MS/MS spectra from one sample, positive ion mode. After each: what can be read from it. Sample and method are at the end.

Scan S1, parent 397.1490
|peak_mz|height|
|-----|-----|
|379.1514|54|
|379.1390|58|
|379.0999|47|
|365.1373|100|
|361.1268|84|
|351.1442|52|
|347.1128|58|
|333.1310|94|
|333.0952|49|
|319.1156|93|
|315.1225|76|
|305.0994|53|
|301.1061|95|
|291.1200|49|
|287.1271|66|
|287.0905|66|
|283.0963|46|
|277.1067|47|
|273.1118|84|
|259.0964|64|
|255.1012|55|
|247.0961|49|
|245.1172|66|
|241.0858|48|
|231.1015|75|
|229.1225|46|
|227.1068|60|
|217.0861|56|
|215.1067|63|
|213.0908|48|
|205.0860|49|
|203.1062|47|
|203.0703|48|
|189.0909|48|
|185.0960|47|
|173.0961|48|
Likely formula C19H24O9 ([M+H]+, ion C19H25O9+). Confidence 0.91. Observed at 224 s.

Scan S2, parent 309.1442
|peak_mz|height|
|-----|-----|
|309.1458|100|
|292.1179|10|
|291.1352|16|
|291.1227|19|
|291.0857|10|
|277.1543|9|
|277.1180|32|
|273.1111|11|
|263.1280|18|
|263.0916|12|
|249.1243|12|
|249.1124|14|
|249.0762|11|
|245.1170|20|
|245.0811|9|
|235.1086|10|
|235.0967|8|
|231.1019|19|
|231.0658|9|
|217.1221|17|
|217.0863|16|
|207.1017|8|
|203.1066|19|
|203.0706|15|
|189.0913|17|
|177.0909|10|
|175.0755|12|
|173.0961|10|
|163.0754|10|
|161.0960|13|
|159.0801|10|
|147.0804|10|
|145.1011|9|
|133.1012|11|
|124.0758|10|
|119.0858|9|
Ion formula probably C15H21N2O5+. Confidence 0.88. Observed at 226 s.

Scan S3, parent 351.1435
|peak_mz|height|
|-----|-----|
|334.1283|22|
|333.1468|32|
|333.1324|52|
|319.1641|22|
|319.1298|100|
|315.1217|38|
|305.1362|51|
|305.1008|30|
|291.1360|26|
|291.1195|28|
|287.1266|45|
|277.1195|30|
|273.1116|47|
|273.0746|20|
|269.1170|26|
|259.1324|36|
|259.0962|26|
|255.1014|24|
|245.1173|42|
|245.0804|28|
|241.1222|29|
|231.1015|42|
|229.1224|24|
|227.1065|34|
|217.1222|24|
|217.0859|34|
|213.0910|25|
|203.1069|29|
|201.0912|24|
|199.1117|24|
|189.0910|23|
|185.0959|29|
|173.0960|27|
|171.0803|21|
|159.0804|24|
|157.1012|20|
Main product ions: 245.1173 C15H17O3+, 231.1015 C14H15O3+, 227.1065 C15H15O2+. Likely formula C18H22O7 ([M+H]+, ion C18H23O7+). Confidence 0.92. Observed at 226 s.

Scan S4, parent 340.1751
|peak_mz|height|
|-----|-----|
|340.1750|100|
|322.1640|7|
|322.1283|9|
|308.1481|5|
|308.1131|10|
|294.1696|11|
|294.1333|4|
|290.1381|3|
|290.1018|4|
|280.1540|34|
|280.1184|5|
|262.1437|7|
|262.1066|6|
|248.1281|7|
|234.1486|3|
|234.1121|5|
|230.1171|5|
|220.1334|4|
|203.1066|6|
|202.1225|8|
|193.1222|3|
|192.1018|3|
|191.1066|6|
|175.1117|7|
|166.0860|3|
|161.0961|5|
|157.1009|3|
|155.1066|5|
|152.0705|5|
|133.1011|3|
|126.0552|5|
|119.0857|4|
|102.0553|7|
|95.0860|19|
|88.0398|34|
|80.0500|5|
Fragments: 202.1225 C13H16NO+, 95.0860 C7H11+, 88.0398 C3H6NO2+. Likely formula C17H25NO6 ([M+H]+, ion C17H26NO6+). Likely class: Carboxylic acids and derivatives. Confidence 0.81. Observed at 227 s.

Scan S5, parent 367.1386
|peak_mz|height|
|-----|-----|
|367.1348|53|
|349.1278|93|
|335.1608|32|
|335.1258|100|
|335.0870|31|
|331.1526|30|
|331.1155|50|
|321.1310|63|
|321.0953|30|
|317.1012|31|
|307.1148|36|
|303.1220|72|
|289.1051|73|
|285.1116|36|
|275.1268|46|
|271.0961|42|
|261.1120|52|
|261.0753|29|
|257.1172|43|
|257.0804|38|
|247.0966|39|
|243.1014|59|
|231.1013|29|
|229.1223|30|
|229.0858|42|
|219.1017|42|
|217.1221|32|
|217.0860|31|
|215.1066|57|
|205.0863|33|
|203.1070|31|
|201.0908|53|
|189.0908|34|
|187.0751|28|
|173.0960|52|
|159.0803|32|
Peaks explained: 243.1014 C15H15O3+, 215.1066 C14H15O2+. Likely formula C18H22O8 ([M+H]+, ion C18H23O8+). Confidence 0.88. Observed at 228 s.

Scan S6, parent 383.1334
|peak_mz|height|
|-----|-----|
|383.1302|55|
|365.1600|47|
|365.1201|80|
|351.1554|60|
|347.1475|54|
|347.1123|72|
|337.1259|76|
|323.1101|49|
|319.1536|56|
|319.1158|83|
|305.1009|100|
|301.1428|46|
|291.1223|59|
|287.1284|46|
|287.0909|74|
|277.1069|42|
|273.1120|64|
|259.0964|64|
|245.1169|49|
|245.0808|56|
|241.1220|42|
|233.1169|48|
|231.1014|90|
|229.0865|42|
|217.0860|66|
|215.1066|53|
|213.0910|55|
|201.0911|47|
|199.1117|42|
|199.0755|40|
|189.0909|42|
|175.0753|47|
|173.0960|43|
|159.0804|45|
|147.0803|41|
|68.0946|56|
Main product ions: 347.1123 C18H19O7+, 273.1120 C16H17O4+, 259.0964 C15H15O4+, 245.0808 C14H13O4+, 231.1014 C14H15O3+, 217.0860 C13H13O3+. Likely formula C18H22O9 ([M+H]+, ion C18H23O9+). Confidence 0.86. Observed at 228 s.

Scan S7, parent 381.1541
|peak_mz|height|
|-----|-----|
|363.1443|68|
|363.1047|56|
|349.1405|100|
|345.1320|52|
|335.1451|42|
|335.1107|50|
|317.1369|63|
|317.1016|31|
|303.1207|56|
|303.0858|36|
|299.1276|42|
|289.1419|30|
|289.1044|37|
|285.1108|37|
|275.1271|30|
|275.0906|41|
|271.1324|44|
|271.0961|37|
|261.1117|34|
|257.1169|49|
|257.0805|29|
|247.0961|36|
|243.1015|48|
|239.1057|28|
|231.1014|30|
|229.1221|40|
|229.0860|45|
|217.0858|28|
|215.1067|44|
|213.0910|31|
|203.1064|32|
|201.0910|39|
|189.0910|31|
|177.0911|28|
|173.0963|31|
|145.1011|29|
Ion formula C19H25O8+; adduct and structure open. This scan alone may not settle the call. Observed at 229 s.

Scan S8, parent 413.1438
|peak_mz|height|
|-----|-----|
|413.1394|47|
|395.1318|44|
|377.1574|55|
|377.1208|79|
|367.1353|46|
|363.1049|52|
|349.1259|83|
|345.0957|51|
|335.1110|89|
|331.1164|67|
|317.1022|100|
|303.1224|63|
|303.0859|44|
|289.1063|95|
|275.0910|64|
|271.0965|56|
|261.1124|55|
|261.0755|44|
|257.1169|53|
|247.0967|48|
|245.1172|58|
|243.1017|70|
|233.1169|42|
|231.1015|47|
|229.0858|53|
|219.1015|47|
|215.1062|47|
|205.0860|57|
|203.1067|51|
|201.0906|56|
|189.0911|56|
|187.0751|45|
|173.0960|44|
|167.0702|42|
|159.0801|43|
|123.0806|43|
Likely formula C19H24O10 ([M+H]+, ion C19H25O10+). Confidence 0.85. Observed at 231 s.

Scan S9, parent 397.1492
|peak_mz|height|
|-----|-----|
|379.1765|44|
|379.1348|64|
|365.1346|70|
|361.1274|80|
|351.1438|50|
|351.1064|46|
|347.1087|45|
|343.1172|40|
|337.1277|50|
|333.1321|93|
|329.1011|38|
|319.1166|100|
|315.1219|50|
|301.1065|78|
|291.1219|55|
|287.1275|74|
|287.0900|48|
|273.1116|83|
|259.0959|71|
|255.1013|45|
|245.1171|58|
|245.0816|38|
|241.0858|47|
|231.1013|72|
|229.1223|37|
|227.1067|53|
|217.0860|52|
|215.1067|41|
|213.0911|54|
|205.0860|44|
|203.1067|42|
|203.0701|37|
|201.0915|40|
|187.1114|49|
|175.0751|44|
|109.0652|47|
Likely formula C19H24O9 ([M+H]+, ion C19H25O9+). Observed at 237 s.

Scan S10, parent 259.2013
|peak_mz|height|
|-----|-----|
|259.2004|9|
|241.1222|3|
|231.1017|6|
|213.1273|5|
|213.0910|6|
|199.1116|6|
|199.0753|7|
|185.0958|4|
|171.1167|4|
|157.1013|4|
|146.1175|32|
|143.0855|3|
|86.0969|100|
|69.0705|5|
[M+H]+ of C13H26N2O3; a weak lead is Leu-leu-ome, COC(=O)C(CC(C)C)NC(=O)C(N)CC(C)C or something close to it. Likely class: Carboxylic acids and derivatives. Confidence 0.58. Observed at 239 s.

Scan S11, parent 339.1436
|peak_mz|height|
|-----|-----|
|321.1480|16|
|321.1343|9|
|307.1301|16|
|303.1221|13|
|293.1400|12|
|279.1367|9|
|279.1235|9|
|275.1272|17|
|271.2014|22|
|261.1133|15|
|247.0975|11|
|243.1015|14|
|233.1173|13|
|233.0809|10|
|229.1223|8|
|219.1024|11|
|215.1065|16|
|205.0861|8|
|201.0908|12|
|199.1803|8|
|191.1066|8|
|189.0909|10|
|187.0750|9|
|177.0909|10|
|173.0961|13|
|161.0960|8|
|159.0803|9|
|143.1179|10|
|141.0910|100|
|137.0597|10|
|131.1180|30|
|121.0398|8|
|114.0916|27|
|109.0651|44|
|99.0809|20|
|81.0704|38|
Likely formula C17H22O7 ([M+H]+, ion C17H23O7+). Confidence 0.85. Observed at 243 s.

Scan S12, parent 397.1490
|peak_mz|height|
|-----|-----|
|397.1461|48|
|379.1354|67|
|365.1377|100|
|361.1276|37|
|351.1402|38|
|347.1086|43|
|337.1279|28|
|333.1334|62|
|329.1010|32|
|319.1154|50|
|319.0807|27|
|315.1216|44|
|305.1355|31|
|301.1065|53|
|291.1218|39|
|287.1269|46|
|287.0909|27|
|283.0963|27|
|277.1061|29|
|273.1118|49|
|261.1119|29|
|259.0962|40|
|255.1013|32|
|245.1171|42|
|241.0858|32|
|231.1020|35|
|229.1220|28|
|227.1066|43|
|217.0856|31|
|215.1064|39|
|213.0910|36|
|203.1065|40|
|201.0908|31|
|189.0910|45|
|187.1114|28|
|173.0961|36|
Peaks explained: 333.1334 C18H21O6+, 273.1118 C16H17O4+, 259.0962 C15H15O4+, 245.1171 C15H17O3+, 227.1066 C15H15O2+, 189.0910 C12H13O2+. Likely formula C19H24O9 ([M+H]+, ion C19H25O9+). Confidence 0.94. Observed at 244 s.

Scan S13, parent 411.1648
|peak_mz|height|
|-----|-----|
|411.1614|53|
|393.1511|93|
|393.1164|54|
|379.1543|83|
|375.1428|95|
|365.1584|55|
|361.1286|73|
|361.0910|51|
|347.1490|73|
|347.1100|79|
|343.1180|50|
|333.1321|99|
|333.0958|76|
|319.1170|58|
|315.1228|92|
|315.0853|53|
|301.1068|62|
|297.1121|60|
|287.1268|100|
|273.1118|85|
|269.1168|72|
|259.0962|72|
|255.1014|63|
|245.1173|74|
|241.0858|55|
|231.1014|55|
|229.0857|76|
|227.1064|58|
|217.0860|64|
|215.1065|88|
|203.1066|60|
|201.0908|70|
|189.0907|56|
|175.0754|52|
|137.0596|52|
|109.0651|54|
Likely formula C20H26O9 ([M+H]+, ion C20H27O9+). Confidence 0.92. Observed at 249 s.

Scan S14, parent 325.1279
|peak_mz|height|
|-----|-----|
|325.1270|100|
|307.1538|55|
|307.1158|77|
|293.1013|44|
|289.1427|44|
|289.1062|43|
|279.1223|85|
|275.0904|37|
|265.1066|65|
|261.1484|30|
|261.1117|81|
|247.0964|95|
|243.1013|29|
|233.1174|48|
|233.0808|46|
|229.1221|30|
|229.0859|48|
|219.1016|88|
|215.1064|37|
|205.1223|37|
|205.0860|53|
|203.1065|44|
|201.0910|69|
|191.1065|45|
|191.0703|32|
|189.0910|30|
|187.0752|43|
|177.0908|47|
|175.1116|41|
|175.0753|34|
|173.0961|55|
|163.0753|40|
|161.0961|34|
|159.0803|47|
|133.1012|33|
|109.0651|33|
Peaks explained: 247.0964 C14H15O4+, 219.1016 C13H15O3+. Likely formula C16H20O7 ([M+H]+, ion C16H21O7+). Confidence 0.87. Observed at 251 s.

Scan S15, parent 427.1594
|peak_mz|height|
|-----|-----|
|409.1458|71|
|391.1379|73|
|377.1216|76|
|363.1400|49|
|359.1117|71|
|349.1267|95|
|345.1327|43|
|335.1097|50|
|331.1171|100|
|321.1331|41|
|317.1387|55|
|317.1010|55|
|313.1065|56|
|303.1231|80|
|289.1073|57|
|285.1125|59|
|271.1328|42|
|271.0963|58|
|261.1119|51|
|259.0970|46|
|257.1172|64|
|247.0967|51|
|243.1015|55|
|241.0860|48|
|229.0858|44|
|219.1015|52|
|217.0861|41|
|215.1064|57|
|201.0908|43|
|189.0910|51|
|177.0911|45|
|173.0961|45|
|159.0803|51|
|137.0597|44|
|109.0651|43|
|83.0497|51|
Likely formula C20H26O10 ([M+H]+, ion C20H27O10+). Confidence 0.92. Observed at 252 s.

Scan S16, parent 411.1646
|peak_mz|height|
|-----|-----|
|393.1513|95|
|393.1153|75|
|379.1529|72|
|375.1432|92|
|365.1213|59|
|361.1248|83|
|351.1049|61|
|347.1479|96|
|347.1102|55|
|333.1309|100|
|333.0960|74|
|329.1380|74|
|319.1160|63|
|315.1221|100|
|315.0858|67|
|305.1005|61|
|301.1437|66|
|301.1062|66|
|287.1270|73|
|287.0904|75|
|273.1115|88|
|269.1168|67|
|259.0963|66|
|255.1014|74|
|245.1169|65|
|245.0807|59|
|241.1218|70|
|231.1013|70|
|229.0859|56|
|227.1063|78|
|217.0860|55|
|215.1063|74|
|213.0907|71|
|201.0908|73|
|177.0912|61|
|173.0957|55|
Assigned ions: 227.1063 C15H15O2+, 215.1063 C14H15O2+, 201.0908 C13H13O2+. Likely formula C20H26O9 ([M+H]+, ion C20H27O9+). Observed at 255 s.

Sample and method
Source given for the study: environmental samples
MS platform: QExactive+
Run details: treatment: DOM plus low algal extract (5 ug); material: seawater DOM extract (SPE PPL) mixed with algal extract
Data set: DOM LCMS Interlab Ring Trial - Lab 9
MassIVE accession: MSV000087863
